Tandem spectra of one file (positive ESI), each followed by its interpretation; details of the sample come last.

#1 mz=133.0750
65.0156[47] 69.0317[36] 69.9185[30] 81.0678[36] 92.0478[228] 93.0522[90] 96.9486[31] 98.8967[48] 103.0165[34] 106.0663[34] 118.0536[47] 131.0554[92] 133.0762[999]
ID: Tentative composition C8H9N2+. Retention 0.6 min.

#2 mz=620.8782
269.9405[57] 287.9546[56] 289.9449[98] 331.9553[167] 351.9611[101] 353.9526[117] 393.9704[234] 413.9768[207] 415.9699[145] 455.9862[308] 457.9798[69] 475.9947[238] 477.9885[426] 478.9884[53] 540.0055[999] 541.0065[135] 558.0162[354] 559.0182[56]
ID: Likely inorganic or metal-containing ion. Retention 1.8 min.

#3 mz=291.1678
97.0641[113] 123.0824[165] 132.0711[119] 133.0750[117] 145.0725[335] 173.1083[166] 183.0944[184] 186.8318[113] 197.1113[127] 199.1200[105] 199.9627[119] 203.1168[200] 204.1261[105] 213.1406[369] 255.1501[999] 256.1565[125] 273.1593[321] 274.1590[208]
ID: Tentative composition C16H23N2O3+. A better scan would help confirm this. Retention 2.5 min.
Peak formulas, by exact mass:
- 97.0641 C6H9O+
- 133.0750 C8H9N2+
- 173.1083 C11H13N2+
- 203.1168 C12H15N2O+ (loss of C4H8O2)
- 213.1406 C14H17N2+ (loss of C2H6O3)
- 255.1501 C16H19N2O+ (loss of 2 H2O)
- 273.1593 C16H21N2O2+ (loss of H2O)

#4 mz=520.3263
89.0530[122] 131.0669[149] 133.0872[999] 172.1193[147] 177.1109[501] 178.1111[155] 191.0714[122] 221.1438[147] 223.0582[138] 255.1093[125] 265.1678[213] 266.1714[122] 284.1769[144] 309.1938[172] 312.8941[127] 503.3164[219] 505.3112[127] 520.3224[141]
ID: Tentative composition C22H50NO12+. A better scan would help confirm this. Retention 3.4 min.

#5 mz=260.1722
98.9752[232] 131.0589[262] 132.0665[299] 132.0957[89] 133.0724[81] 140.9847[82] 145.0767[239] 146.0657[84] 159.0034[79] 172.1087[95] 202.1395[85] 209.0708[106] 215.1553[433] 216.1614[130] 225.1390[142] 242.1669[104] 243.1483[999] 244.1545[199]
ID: C15H22N3O+; most likely C15H21N3O as [M+H]+. No structure assigned. A better scan would help confirm this. Retention 2.9 min.
Chance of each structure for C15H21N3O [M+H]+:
- NC(=O)CCCCCCCc1nc2ccccc2[nH]1 (in silico) (16%)
- none of these (84%)
Peak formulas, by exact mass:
- 131.0589 C8H7N2+
- 145.0767 C9H9N2+
- 215.1553 C14H19N2+ (loss of CH3NO)
- 225.1390 C15H17N2+ (loss of H2O + NH3)
- 242.1669 C15H20N3+ (loss of H2O)
- 243.1483 C15H19N2O+ (loss of NH3)

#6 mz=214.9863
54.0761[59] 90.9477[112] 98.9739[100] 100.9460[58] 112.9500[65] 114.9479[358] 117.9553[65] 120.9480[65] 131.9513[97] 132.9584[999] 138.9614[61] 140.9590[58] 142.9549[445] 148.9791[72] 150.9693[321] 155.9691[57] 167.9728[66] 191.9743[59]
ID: Likely inorganic or metal-containing ion. A better scan would help confirm this. Retention 0.1 min.

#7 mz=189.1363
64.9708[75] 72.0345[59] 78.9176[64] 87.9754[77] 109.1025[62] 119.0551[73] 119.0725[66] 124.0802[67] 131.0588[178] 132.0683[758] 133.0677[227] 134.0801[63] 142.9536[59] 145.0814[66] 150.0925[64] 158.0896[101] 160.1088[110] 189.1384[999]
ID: Tentative composition C12H17N2+. Retention 3.3 min.
Chance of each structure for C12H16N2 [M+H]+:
- 2-pentyl-1H-benzimidazole, CCCCCc1nc2ccccc2[nH]1 (14%)
- 2-(3-methylbutyl)-1H-pyrrolo[2,3-b]pyridine, CC(C)CCc1cc2cccnc2[nH]1 (4%)
- none of these (82%)
Peak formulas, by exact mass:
- 109.1025 C8H13+ (loss of C4H4N2)
- 131.0588 C8H7N2+ (loss of C4H10)
- 189.1384 C12H17N2+ (precursor)

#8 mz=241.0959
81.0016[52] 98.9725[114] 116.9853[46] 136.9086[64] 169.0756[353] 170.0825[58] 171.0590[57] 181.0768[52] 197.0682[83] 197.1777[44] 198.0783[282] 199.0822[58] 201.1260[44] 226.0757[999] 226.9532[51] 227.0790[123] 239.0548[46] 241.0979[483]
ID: C14H13N2O2+; most likely C14H12N2O2 as [M+H]+. No structure assigned. A better scan would help confirm this. Retention 3.2 min.
Peak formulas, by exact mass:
- 169.0756 C11H9N2+ (loss of C3H4O2)
- 181.0768 C12H9N2+ (loss of C2H4O2)
- 241.0979 C14H13N2O2+ (precursor)

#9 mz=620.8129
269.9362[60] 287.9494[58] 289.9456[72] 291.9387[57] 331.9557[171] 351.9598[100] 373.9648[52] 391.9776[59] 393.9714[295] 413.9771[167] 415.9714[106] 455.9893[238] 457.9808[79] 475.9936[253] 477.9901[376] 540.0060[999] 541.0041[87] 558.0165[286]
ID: Likely inorganic or metal-containing ion. Retention 2.0 min.

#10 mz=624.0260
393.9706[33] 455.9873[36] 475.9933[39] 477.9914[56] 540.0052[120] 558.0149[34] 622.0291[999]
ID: Likely inorganic or metal-containing ion. A better scan would help confirm this. Retention 3.1 min.

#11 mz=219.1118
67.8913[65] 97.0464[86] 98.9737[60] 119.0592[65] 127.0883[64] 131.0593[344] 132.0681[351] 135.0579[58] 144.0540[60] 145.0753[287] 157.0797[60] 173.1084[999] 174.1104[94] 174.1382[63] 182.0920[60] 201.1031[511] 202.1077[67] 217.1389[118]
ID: C12H15N2O2+; most likely C12H14N2O2 as [M+H]+. No structure assigned. A better scan would help confirm this. Retention 1.7 min.
Chance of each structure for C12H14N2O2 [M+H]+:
- 5-(1H-benzimidazol-2-yl)pentanoic acid, O=C(O)CCCCc1nc2ccccc2[nH]1 (48%)
- 5-pyrazolo[1,5-a]pyridin-2-ylpentanoic acid, O=C(O)CCCCc1cc2ccccn2n1 (3%)
- none of these (49%)
Peak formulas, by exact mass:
- 119.0592 C7H7N2+
- 127.0883 C6H11N2O+ (loss of C6H4O)
- 131.0593 C8H7N2+ (loss of C4H8O2)
- 145.0753 C9H9N2+ (loss of C3H6O2)
- 173.1084 C11H13N2+ (loss of CH2O2)
- 201.1031 C12H13N2O+ (loss of H2O)

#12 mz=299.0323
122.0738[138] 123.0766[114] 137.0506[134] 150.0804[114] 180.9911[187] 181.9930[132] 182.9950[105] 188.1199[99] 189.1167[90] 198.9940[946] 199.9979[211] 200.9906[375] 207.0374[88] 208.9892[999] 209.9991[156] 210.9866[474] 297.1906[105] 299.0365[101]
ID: No confident formula. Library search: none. Retention 0.5 min.

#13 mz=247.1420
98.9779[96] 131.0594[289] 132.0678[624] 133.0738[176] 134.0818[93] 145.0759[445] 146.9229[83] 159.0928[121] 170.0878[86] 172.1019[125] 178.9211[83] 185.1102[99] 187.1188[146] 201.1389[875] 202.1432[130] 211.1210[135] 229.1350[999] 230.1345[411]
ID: Tentative composition C14H19N2O2+. Retention 3.1 min.
Peak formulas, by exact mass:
- 131.0594 C8H7N2+
- 145.0759 C9H9N2+
- 159.0928 C10H11N2+ (loss of C4H8O2)
- 201.1389 C13H17N2+ (loss of CH2O2)
- 211.1210 C14H15N2+ (loss of 2 H2O)
- 229.1350 C14H17N2O+ (loss of H2O)

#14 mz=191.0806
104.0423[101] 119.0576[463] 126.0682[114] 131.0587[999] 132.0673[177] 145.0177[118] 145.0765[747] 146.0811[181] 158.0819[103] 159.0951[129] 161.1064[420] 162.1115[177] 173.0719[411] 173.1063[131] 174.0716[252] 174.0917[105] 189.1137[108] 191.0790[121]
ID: Tentatively Procodazole, O=C(O)CCc1nc2ccccc2[nH]1 (C10H10N2O2, [M+H]+). A better scan would help confirm this. Retention 0.7 min.
Chance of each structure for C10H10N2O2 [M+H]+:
- Procodazole, O=C(O)CCc1nc2ccccc2[nH]1 (54%)
- none of these (46%)
Peak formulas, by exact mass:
- 131.0587 C8H7N2+ (loss of C2H4O2)
- 145.0765 C9H9N2+ (loss of CH2O2)
- 173.0719 C10H9N2O+ (loss of H2O)

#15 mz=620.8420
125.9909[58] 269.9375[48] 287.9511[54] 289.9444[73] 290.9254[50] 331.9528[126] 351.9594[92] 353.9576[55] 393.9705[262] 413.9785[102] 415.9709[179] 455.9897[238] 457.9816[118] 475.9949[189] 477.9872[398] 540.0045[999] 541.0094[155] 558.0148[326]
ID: Likely inorganic or metal-containing ion. Retention 1.6 min.

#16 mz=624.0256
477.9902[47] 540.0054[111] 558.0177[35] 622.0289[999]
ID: Likely inorganic or metal-containing ion. A better scan would help confirm this. Retention 1.1 min.

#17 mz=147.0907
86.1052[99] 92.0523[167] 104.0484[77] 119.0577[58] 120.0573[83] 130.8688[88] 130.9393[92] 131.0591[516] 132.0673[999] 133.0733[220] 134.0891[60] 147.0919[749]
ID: Tentative formulas, best first: C9H11N2+, score 0.78. If right, neutral C9H10N2, [M+H]+. Under C9H11N2+: main product ions: 131.0591 C8H7N2+, 104.0484 C7H6N+. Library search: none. Retention 0.9 min.

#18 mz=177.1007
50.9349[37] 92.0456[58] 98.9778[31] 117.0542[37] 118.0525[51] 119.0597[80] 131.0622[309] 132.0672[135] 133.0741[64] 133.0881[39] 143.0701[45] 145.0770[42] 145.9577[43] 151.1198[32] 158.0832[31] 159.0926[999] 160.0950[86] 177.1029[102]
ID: C10H13N2O+; most likely C10H12N2O as [M+H]+. No structure assigned. A better scan would help confirm this. Retention 0.7 min.
Chance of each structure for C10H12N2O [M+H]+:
- 3-(1H-benzimidazol-2-yl)propan-1-ol, OCCCc1nc2ccccc2[nH]1 (37%)
- none of these (63%)
Peak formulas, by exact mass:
- 119.0597 C7H7N2+ (loss of C3H6O)
- 131.0622 C8H7N2+ (loss of C2H6O)
- 145.0770 C9H9N2+ (loss of CH4O)
- 159.0926 C10H11N2+ (loss of H2O)
- 177.1029 C10H13N2O+ (precursor)

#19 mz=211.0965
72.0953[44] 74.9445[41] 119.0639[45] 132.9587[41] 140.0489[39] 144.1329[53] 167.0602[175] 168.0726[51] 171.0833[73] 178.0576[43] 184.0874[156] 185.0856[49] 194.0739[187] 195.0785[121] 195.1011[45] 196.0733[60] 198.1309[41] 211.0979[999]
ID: C12H11N4+; most likely C12H10N4 as [M+H]+. No structure assigned. Retention 3.0 min.

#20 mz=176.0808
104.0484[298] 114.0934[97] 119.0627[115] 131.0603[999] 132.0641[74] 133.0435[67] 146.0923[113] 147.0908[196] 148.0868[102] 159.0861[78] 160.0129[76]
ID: Tentative composition C9H10N3O+. This spectrum alone may not be enough to confirm it. Retention 0.6 min.
Chance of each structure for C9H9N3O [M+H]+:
- N-(1H-benzimidazol-2-ylmethyl)formamide, O=CNCc1nc2ccccc2[nH]1 (20%)
- none of these (80%)
Peak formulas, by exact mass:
- 104.0484 C7H6N+ (loss of C2H4N2O)
- 131.0603 C8H7N2+ (loss of CH3NO)
- 148.0868 C8H10N3+ (loss of CO)

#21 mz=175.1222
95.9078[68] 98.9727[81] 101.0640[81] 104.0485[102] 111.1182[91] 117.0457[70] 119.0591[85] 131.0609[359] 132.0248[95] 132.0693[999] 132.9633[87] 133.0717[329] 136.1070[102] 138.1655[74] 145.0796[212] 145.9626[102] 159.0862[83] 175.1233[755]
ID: C11H15N2+; most likely C11H14N2 as [M+H]+. No structure assigned. A better scan would help confirm this. Retention 2.8 min.
Chance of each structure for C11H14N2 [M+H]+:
- 2-Butyl-1H-benzimidazole, CCCCc1nc2ccccc2[nH]1 (39%)
- none of these (61%)
Peak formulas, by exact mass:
- 104.0485 C7H6N+ (loss of C4H9N)
- 117.0457 C7H5N2+ (loss of C4H10)
- 119.0591 C7H7N2+ (loss of C4H8)
- 131.0609 C8H7N2+ (loss of C3H8)
- 175.1233 C11H15N2+ (precursor)

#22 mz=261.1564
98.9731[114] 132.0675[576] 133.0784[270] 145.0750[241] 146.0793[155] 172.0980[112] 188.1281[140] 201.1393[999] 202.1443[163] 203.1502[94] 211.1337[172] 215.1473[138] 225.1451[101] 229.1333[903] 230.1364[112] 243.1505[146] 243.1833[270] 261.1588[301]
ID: Tentative composition C15H21N2O2+. A better scan would help confirm this. Retention 3.5 min.
Peak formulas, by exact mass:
- 145.0750 C9H9N2+
- 201.1393 C13H17N2+ (loss of C2H4O2)
- 229.1333 C14H17N2O+ (loss of CH4O)
- 243.1505 C15H19N2O+ (loss of H2O)
- 261.1588 C15H21N2O2+ (precursor)

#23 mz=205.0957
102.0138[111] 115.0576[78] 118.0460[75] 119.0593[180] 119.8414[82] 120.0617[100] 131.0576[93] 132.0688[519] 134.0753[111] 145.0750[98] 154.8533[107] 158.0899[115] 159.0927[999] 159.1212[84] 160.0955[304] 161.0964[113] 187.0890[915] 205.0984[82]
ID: Tentative composition C11H13N2O2+. A better scan would help confirm this. Retention 1.0 min.

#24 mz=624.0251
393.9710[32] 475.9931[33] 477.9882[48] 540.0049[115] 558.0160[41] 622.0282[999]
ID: Likely inorganic or metal-containing ion. A better scan would help confirm this. Retention 2.1 min.

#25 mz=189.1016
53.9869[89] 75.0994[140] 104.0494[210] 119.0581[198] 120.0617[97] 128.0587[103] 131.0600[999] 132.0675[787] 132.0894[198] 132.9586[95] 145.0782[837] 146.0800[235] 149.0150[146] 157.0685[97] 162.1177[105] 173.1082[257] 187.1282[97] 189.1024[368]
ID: Ion formula C11H13N2O+; adduct and structure open. A better scan would help confirm this. Retention 1.0 min.

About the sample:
Acquired on: impact
Preparation in this study: Sea surface water extracted on C18 or carbon solid phase; aerosol collected as sea spray; injections of 5-20 uL; reversed-phase LC on Bruker maXis Impact QTOF.
Sample: material: sea surface water; method: injection 20 uL; extract: carbon solid-phase filter
Study: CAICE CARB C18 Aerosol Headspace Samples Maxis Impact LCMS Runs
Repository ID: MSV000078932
